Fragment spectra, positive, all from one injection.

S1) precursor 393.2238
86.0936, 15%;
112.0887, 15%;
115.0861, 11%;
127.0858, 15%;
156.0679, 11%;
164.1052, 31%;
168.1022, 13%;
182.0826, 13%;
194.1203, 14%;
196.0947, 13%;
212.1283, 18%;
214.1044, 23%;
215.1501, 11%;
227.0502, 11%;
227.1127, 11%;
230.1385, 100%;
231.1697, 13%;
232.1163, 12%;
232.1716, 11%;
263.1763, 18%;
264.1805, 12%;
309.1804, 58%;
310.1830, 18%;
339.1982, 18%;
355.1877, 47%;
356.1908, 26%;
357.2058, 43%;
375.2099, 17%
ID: Tentative composition C17H33N2O8+. A better scan would help confirm this. (p = 0.78). RT 1.7 min.
Annotated peaks: 115.0861 = C5H11N2O+ | 127.0858 = C6H11N2O+ | 156.0679 = C10H8N2+• | 168.1022 = C9H14NO2+ | 212.1283 = C11H18NO3+ | 227.0502 = C5H11N2O8+ | 227.1127 = C8H19O7+ | 230.1385 = C11H20NO4+ | 231.1697 = C11H23N2O3+ | 263.1763 = C15H23N2O2+ | 264.1805 = C12H26NO5+ | 309.1804 = C16H25N2O4+ (CH8O4 lost)

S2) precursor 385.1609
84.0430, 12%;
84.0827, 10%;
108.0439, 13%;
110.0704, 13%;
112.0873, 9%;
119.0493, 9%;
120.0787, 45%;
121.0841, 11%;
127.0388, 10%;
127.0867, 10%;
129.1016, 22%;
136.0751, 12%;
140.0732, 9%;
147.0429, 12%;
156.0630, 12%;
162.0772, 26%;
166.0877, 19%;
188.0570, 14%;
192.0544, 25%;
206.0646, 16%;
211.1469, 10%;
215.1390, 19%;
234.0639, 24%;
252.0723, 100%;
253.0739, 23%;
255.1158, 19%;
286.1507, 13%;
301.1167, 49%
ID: C17H25N2O8+; most likely C17H24N2O8 as [M+H]+. No structure assigned. A better scan would help confirm this. (p = 0.82). RT 1.8 min.
Candidates for C17H24N2O8 [M+H]+, with the chance of each: O=C(CNCC(=O)C(O)C(O)C(O)CO)NC(Cc1ccccc1)C(=O)O (in silico) 0.13 | something else 0.87
Annotated peaks: 108.0439 = C6H6NO+ | 119.0493 = C8H7O+ | 127.0388 = C6H7O3+ | 127.0867 = C6H11N2O+ | 129.1016 = C6H13N2O+ | 136.0751 = C8H10NO+ | 188.0570 = C10H8N2O2+• | 211.1469 = C16H19+ | 215.1390 = C10H19N2O3+ | 234.0639 = C11H10N2O4+• | 252.0723 = C8H14NO8+ | 286.1507 = C13H22N2O5+• | 301.1167 = C16H17N2O4+ (CH8O4 lost)

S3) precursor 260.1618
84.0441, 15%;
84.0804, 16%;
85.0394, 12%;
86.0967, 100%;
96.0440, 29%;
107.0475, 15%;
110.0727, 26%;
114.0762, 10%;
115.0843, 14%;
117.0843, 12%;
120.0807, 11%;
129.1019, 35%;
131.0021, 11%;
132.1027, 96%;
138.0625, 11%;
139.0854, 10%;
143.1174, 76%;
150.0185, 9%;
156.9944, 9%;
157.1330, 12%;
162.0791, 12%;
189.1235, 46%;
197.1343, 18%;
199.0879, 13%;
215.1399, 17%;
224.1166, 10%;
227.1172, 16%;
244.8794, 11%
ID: C11H22N3O4+; most likely C11H21N3O4 as [M+H]+. No structure assigned. A better scan would help confirm this. (p = 0.74). RT 1.9 min.
Candidates for C11H21N3O4 [M+H]+, with the chance of each: Gly-Ala-Ile, CCC(C)C(NC(=O)C(C)NC(=O)CN)C(=O)O 0.12 | Ala-Gly-Ile, CCC(C)C(NC(=O)CNC(=O)C(C)N)C(=O)O 0.06 | something else 0.82
Annotated peaks: 84.0441 = C4H6NO+ | 84.0804 = C5H10N+ | 85.0394 = C3H5N2O+ | 86.0967 = C5H12N+ | 96.0440 = C5H6NO+ | 107.0475 = C5H5N3+• | 120.0807 = C8H10N+ | 129.1019 = C6H13N2O+ | 132.1027 = C6H14NO2+ | 143.1174 = C7H15N2O+ | 157.1330 = C8H17N2O+ | 162.0791 = C9H10N2O+• | 189.1235 = C8H17N2O3+ (C3H5NO lost) | 215.1399 = C10H19N2O3+ (CH3NO lost)

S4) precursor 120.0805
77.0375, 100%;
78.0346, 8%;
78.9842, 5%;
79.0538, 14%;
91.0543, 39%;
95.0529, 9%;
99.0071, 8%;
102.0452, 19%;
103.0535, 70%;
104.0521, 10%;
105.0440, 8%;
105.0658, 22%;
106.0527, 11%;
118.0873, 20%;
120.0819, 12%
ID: The ion is C8H10N+. A better scan would help confirm this. RT 1.8 min.

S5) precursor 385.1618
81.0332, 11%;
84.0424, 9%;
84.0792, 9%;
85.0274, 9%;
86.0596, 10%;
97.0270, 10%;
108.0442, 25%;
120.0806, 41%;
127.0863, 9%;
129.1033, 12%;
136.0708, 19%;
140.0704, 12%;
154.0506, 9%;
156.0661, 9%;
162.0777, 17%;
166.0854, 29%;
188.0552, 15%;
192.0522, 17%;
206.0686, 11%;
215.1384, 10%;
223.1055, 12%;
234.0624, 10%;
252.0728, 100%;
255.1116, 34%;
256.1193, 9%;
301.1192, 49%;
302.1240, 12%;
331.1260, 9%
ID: C17H25N2O8+; most likely C17H24N2O8 as [M+H]+. No structure assigned. (p = 0.86). RT 1.8 min.
Candidates for C17H24N2O8 [M+H]+, with the chance of each: O=C(CNCC(=O)C(O)C(O)C(O)CO)NC(Cc1ccccc1)C(=O)O (in silico) 0.17 | something else 0.83
Annotated peaks: 81.0332 = C5H5O+ | 85.0274 = C4H5O2+ | 86.0596 = C4H8NO+ | 108.0442 = C6H6NO+ | 120.0806 = C8H10N+ | 127.0863 = C6H11N2O+ | 140.0704 = C7H10NO2+ | 154.0506 = C7H8NO3+ | 156.0661 = C7H10NO3+ | 166.0854 = C9H12NO2+ | 188.0552 = C7H10NO5+ | 192.0522 = C9H8N2O3+• | 206.0686 = C10H10N2O3+• | 215.1384 = C10H19N2O3+ | 234.0624 = C11H10N2O4+• | 252.0728 = C8H14NO8+ | 255.1116 = C15H15N2O2+ | 256.1193 = C12H18NO5+ | 301.1192 = C16H17N2O4+ (CH8O4 lost)

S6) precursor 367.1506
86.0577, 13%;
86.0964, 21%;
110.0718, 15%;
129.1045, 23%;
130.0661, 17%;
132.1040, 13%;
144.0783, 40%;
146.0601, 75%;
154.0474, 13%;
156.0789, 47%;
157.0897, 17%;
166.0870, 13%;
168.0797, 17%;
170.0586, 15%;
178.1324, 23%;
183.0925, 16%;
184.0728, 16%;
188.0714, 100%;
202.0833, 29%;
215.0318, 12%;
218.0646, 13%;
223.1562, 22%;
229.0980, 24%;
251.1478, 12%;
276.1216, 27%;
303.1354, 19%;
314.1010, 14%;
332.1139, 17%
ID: [M+H]+ of C17H22N2O7; best candidate, uncertain: 1-beta-D-Glucopyranosyl-L-tryptophan, NC(Cc1cn(C2OC(CO)C(O)C(O)C2O)c2ccccc12)C(=O)O. Class: Nucleoside and nucleotide analogues. (p = 0.65). RT 1.8 min.
Candidates for C17H22N2O7 [M+H]+, with the chance of each: 1-beta-D-Glucopyranosyl-L-tryptophan, NC(Cc1cn(C2OC(CO)C(O)C(O)C2O)c2ccccc12)C(=O)O 0.65 | Tryptophan 2-C-mannoside, NC(Cc1c(C2OC(CO)C(O)C(O)C2O)[nH]c2ccccc12)C(=O)O 0.09 | something else 0.26
Annotated peaks: 86.0964 = C5H12N+ | 130.0661 = C9H8N+ | 146.0601 = C9H8NO+ | 166.0870 = C9H12NO2+ | 183.0925 = C12H11N2+ | 184.0728 = C9H12O4+• | 188.0714 = C11H10NO2+ | 218.0646 = C8H12NO6+ | 223.1562 = C13H21NO2+• | 229.0980 = C13H13N2O2+ | 276.1216 = C15H18NO4+ (C2H5NO3 lost) | 303.1354 = C16H19N2O4+ (CH2O2 + H2O lost) | 314.1010 = C17H16NO5+ (2 H2O + NH3 lost) | 332.1139 = C17H18NO6+ (H2O + NH3 lost)

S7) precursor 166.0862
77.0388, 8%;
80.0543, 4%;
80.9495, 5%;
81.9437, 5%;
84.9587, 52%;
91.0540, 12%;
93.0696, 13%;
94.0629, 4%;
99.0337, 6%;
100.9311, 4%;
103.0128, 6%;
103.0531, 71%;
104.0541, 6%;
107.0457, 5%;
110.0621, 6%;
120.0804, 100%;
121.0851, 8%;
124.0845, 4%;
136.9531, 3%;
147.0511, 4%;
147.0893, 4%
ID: Likely Phenylalanine, NC(Cc1ccccc1)C(=O)O (C9H11NO2, [M+H]+). A better scan would help confirm this. (p = 0.82). RT 1.8 min.
Candidates for C9H11NO2 [M+H]+, with the chance of each: Phenylalanine, NC(Cc1ccccc1)C(=O)O 0.82 | something else 0.18
Annotated peaks: 77.0388 = C6H5+ phenyl | 91.0540 = C7H7+ benzyl/tropylium | 93.0696 = C7H9+ (*Cc1ccccc1) | 120.0804 = C8H10N+ phenylalanine immonium

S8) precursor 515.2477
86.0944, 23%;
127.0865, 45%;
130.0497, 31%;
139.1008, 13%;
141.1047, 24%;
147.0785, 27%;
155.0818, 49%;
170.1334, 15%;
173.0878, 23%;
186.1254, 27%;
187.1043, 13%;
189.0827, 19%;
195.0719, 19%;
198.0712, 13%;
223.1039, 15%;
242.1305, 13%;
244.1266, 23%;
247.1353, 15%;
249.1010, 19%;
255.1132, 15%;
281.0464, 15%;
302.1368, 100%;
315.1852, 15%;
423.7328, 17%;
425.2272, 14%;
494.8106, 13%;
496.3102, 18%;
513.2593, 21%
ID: Tentative composition C21H35N6O9+. A better scan would help confirm this. (p = 0.63). RT 1.7 min.
Candidates for C21H34N6O9 [M+H]+, with the chance of each: CC(C)C(NC(=O)C(N)CC(N)=O)C(=O)N1CCCC1C(=O)NCC(=O)NC(CCC(=O)O)C(=O)O (in silico) 0.11 | something else 0.89
Annotated peaks: 127.0865 = C6H11N2O+ | 130.0497 = C5H8NO3+ | 147.0785 = C8H9N3+• | 155.0818 = C7H11N2O2+ | 195.0719 = C4H11N4O5+ | 198.0712 = C4H12N3O6+ | 223.1039 = C6H15N4O5+ | 242.1305 = C16H18O2+• | 244.1266 = C5H18N5O6+ | 247.1353 = C18H17N+• | 255.1132 = C15H15N2O2+ | 425.2272 = C19H31N5O6+•

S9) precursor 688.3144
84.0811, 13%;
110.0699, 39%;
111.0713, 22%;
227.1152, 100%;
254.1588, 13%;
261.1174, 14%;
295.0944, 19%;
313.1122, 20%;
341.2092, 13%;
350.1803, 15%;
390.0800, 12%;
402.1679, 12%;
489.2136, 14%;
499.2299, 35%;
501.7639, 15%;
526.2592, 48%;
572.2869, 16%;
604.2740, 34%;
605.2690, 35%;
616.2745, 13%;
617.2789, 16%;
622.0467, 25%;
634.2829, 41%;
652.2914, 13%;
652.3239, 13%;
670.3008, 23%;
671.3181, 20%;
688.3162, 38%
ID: Losses from the precursor: H2O to 670.3008, 2 H2O to 652.2914, 3 H2O to 634.2829, C6H10O5 to 526.2592. Fragments with one fitting formula: 84.0811 C5H10N+. RT 1.8 min.

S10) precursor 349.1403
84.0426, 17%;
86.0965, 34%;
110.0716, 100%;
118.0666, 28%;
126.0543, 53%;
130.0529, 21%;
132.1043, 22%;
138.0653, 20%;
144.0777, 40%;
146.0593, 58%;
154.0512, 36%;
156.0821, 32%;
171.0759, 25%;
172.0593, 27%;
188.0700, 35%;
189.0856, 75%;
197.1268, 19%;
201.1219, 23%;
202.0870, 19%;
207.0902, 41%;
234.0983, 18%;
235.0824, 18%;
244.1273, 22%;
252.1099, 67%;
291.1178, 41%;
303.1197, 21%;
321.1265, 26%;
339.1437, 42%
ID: The ion is C17H21N2O6+. A better scan would help confirm this. (p = 0.97). RT 1.9 min.
Annotated peaks: 86.0965 = C5H12N+ | 126.0543 = C6H8NO2+ | 130.0529 = C8H6N2+• | 146.0593 = C9H8NO+ | 171.0759 = C7H11N2O3+ | 188.0700 = C11H10NO2+ | 202.0870 = C12H12NO2+ | 207.0902 = C11H13NO3+• | 234.0983 = C9H16NO6+ | 252.1099 = C12H16N2O4+•

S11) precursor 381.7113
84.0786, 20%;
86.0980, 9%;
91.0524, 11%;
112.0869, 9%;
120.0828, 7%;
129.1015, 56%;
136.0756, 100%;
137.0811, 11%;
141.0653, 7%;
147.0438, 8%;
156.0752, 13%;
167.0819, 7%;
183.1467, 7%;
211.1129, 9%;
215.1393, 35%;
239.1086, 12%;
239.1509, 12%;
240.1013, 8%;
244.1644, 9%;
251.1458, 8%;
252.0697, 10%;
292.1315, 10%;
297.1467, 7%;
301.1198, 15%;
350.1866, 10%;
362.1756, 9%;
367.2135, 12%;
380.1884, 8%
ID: Fragments with one fitting formula: 141.0653 C6H9N2O2+. RT 1.7 min.

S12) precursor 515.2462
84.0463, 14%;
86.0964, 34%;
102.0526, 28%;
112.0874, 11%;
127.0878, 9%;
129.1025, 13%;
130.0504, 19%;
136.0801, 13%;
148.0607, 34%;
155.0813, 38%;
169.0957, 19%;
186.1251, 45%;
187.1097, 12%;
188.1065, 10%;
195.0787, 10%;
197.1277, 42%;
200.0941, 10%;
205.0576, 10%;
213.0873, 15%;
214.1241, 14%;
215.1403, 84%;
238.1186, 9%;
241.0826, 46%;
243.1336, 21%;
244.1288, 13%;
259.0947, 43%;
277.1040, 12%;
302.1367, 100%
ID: C21H35N6O9+; most likely C21H34N6O9 as [M+H]+. No structure assigned. Class: Carboxylic acids and derivatives. A better scan would help confirm this. (p = 0.92). RT 1.8 min.
Candidates for C21H34N6O9 [M+H]+, with the chance of each: CC(C)C(NC(=O)C(N)CC(N)=O)C(=O)N1CCCC1C(=O)NCC(=O)NC(CCC(=O)O)C(=O)O (in silico) 0.19 | something else 0.81
Annotated peaks: 86.0964 = C5H12N+ | 112.0874 = C5H10N3+ | 129.1025 = C6H13N2O+ | 130.0504 = C5H8NO3+ | 148.0607 = C5H10NO4+ | 155.0813 = C7H11N2O2+ | 169.0957 = C6H11N5O+• | 187.1097 = C11H13N3+• | 188.1065 = C12H14NO+ | 197.1277 = C10H17N2O2+ | 205.0576 = C5H9N4O5+ | 238.1186 = C11H16N3O3+ | 243.1336 = C11H19N2O4+ | 244.1288 = C10H18N3O4+ | 259.0947 = C11H11N6O2+

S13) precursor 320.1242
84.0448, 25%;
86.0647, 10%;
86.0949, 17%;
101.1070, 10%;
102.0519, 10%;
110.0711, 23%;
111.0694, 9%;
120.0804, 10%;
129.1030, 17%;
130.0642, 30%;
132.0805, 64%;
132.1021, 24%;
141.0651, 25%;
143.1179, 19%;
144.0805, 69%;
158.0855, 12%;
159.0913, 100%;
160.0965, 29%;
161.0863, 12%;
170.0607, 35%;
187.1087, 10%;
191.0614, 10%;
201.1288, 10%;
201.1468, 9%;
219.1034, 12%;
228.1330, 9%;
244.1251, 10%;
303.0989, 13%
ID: Likely Tryptophyl-Aspartate, NC(Cc1c[nH]c2ccccc12)C(=O)NC(CC(=O)O)C(=O)O or a close isomer (C15H17N3O5, [M+H]+). Class: Carboxylic acids and derivatives. (p = 0.80). RT 1.7 min.
Candidates for C15H17N3O5 [M+H]+, with the chance of each: Tryptophyl-Aspartate, NC(Cc1c[nH]c2ccccc12)C(=O)NC(CC(=O)O)C(=O)O 0.80 | something else 0.20
Annotated peaks: 84.0448 = C4H6NO+ | 101.1070 = C5H13N2+ | 110.0711 = C5H8N3+ | 120.0804 = C8H10N+ | 129.1030 = C6H13N2O+ | 130.0642 = C9H8N+ | 132.0805 = C9H10N+ | 141.0651 = C6H9N2O2+ | 144.0805 = C10H10N+ | 159.0913 = C10H11N2+ | 170.0607 = C11H8NO+ | 191.0614 = C13H7N2+ | 303.0989 = C15H15N2O5+ (NH3 lost)

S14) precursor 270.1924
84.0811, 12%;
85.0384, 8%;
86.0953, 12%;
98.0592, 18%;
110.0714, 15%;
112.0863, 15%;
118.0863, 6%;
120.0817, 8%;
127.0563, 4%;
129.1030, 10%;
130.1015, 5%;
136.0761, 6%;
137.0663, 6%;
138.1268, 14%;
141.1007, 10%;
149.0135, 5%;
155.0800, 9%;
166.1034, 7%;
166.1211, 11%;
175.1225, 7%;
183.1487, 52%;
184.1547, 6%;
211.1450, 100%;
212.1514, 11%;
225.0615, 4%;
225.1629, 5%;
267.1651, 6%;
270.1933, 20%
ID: Tentative composition C12H24N5O2+. (p = 0.58). RT 1.7 min.
Candidates for C12H23N5O2 [M+H]+, with the chance of each: cyclo(L-Leu-Arg), CC(C)CC1NC(=O)C(CCCNC(=N)N)NC1=O 0.39 | something else 0.61
Annotated peaks: 84.0811 = C5H10N+ | 98.0592 = C5H8NO+ | 110.0714 = C5H8N3+ | 112.0863 = C5H10N3+ | 118.0863 = C5H12NO2+ | 120.0817 = C8H10N+ | 129.1030 = C6H13N2O+ | 136.0761 = C8H10NO+ | 138.1268 = C9H16N+ | 166.1211 = C8H14N4+• | 175.1225 = C11H15N2+ (CH9N3O2 lost) | 183.1487 = C10H19N2O+ (C2H5N3O lost) | 211.1450 = C11H19N2O2+ (CH5N3 lost) | 212.1514 = C9H18N5O+ (C3H6O lost) | 270.1933 = precursor

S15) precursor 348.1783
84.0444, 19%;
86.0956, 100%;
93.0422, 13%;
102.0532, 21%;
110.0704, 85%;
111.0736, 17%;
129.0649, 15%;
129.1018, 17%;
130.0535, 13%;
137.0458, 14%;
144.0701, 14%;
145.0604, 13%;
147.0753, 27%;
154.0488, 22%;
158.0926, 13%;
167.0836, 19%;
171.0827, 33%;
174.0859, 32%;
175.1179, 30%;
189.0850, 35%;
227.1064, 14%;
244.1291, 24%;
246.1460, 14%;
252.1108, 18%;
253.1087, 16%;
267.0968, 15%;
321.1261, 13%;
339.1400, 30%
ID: Tentative composition C14H26N3O7+. A better scan would help confirm this. (p = 0.68). RT 1.7 min.
Annotated peaks: 84.0444 = C4H6NO+ | 86.0956 = C5H12N+ | 110.0704 = C5H8N3+ | 129.0649 = C5H9N2O2+ | 129.1018 = C6H13N2O+ | 145.0604 = C5H9N2O3+ | 154.0488 = C7H8NO3+ | 158.0926 = C6H12N3O2+ | 227.1064 = C13H13N3O+• | 244.1291 = C10H18N3O4+ | 252.1108 = C12H16N2O4+• | 267.0968 = C12H15N2O5+ (C2H11NO2 lost)

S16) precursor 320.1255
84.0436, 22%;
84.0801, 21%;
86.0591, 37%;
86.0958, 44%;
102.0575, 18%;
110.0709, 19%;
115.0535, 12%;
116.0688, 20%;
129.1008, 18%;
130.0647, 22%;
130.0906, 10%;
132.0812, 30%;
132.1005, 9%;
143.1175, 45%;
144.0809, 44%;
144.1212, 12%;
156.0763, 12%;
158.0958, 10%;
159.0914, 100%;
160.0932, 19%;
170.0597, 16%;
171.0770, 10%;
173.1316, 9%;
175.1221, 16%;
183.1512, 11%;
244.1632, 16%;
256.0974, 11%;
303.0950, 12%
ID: [M+H]+ of C15H17N3O5; a weak lead is Tryptophyl-Aspartate, NC(Cc1c[nH]c2ccccc12)C(=O)NC(CC(=O)O)C(=O)O or something close to it. Class: Carboxylic acids and derivatives. (p = 0.63). RT 1.6 min.
Candidates for C15H17N3O5 [M+H]+, with the chance of each: Tryptophyl-Aspartate, NC(Cc1c[nH]c2ccccc12)C(=O)NC(CC(=O)O)C(=O)O 0.63 | NC(CC(=O)O)C(=O)OC(=O)C(N)Cc1c[nH]c2ccccc12 0.04 | something else 0.33
Annotated peaks: 84.0436 = C4H6NO+ | 84.0801 = C5H10N+ | 86.0591 = C4H8NO+ | 86.0958 = C5H12N+ | 110.0709 = C5H8N3+ | 115.0535 = C9H7+ | 130.0647 = C9H8N+ | 132.0812 = C9H10N+ | 144.0809 = C10H10N+ | 156.0763 = C6H10N3O2+ | 158.0958 = C11H12N+ | 159.0914 = C10H11N2+ | 170.0597 = C11H8NO+ | 171.0770 = C7H11N2O3+ | 173.1316 = C13H17+ | 175.1221 = C11H15N2+

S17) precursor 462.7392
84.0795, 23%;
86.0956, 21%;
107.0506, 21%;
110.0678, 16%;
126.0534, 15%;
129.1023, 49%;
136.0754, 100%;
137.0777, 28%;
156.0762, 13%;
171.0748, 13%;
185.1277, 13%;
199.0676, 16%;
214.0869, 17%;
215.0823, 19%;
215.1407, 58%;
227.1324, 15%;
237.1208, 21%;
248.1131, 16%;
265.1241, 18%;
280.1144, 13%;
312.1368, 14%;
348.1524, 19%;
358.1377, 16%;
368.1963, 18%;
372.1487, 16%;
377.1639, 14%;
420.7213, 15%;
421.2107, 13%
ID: Fragments with one fitting formula: 156.0762 C6H10N3O2+, 86.0956 C5H12N+. Commonly read as 86.0956 (leucine or isoleucine immonium), though other structures fit. RT 1.8 min.

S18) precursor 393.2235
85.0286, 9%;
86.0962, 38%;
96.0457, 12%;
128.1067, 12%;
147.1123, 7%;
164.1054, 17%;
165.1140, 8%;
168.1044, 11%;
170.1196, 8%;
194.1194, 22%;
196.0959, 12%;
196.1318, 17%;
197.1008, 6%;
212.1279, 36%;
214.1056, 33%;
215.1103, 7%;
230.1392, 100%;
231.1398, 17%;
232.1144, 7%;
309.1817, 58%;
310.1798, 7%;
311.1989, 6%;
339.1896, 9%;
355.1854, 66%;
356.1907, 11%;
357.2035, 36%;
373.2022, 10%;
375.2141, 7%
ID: C17H33N2O8+; most likely C17H32N2O8 as [M+H]+. No structure assigned. (p = 0.89). RT 1.7 min.
Annotated peaks: 85.0286 = C4H5O2+ | 86.0962 = C5H12N+ | 128.1067 = C7H14NO+ | 147.1123 = C6H15N2O2+ | 196.0959 = C10H14NO3+ | 197.1008 = C7H17O6+ | 212.1279 = C11H18NO3+ | 230.1392 = C11H20NO4+ | 309.1817 = C16H25N2O4+ (CH8O4 lost) | 339.1896 = C17H27N2O5+ (3 H2O lost) | 357.2035 = C17H29N2O6+ (2 H2O lost) | 375.2141 = C17H31N2O7+ (H2O lost)

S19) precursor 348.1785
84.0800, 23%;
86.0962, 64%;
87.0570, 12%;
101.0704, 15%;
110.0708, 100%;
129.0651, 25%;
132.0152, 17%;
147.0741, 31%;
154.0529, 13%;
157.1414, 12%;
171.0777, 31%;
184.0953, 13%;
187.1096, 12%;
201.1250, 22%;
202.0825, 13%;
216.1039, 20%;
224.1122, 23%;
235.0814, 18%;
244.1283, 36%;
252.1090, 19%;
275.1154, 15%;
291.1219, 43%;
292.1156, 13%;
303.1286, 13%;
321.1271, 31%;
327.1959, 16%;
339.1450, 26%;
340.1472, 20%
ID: Tentative composition C14H26N3O7+. A better scan would help confirm this. (p = 0.64). RT 1.7 min.
Annotated peaks: 84.0800 = C5H10N+ | 86.0962 = C5H12N+ | 101.0704 = C4H9N2O+ | 110.0708 = C5H8N3+ | 129.0651 = C5H9N2O2+ | 154.0529 = C10H6N2+• | 187.1096 = C11H13N3+• | 201.1250 = C12H15N3+• | 202.0825 = C7H12N3O4+ | 224.1122 = C8H18NO6+ | 235.0814 = C9H15O7+ | 244.1283 = C10H18N3O4+ | 252.1090 = C9H18NO7+ (C5H8N2 lost) | 292.1156 = C10H18N3O7+ (C4H8 lost)

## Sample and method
Organism or sample type: Propionibacterium humerusii
Acquired on: maXis
Sample: extract: methanol; medium: reinforced clostridial medium with bile salts; strain: Propionibacterium acnes HL044PA1; material: bacterial culture; method: polar C18 reverse phase, positive ESI, maXis Q-ToF; time: 72 h anaerobic incubation
Title: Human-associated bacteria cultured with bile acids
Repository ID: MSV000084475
